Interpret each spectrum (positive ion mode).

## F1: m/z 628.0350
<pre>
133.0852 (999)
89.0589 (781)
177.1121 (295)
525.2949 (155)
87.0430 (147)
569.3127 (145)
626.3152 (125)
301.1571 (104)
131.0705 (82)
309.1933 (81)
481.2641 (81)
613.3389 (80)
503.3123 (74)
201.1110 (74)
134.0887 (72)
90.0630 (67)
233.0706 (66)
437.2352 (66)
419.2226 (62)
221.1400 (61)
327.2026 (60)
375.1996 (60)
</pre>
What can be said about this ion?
Fragments with one fitting formula: 89.0589 C4H9O2+, 87.0430 C4H7O2+. Often a marker: 89.0589 (polyethylene glycol unit); isomers are possible. It comes off at 232 s.

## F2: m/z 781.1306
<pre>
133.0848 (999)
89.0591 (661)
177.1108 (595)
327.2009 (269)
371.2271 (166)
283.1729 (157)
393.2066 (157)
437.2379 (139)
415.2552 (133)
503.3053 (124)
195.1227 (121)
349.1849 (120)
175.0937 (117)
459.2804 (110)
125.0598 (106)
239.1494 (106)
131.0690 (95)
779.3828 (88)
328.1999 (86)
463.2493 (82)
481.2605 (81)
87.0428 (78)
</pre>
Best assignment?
Fragments with one fitting formula: 89.0591 C4H9O2+, 87.0428 C4H7O2+. Often a marker: 89.0591 (polyethylene glycol unit); isomers are possible. It comes off at 232 s.

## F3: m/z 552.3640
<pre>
552.3652 (999) C29H50N3O7+ (precursor)
436.2705 (244)
209.0799 (227) C11H13O4+
534.3548 (155) C29H48N3O6+ (loss of H2O)
418.2626 (129)
117.1014 (110) C5H13N2O+
400.2484 (99)
191.0706 (93) C11H11O3+
222.1844 (69) C14H24NO+
346.2373 (58) C21H32NO3+
437.2709 (56)
535.3560 (54)
133.0846 (50)
100.0756 (48) C5H10NO+
89.0595 (44)
517.3300 (42)
550.3855 (39)
419.2613 (36)
245.1553 (33)
299.1637 (32) C19H23O3+
401.2397 (30)
137.0575 (23)
</pre>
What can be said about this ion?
Tentatively COc1ccc(CC(CC(N)C(O)CC(C(=O)NCC(C)(C)C(N)=O)C(C)C)C(C)C)cc1OCCC(=O)O (C29H49N3O7, [M+H]+). Class: Carboxylic acids and derivatives. (p = 0.59). It comes off at 233 s.
Possible structures for C29H49N3O7 [M+H]+ (probability): COc1ccc(CC(CC(N)C(O)CC(C(=O)NCC(C)(C)C(N)=O)C(C)C)C(C)C)cc1OCCC(=O)O, p=0.59 | something else, p=0.41

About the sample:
Organism or sample type: Homo sapiens
Instrument: maXis
Study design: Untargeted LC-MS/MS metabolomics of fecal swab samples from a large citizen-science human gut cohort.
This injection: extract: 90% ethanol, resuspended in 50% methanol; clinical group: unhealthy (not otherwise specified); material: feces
Study: AmericanGut3K dataset
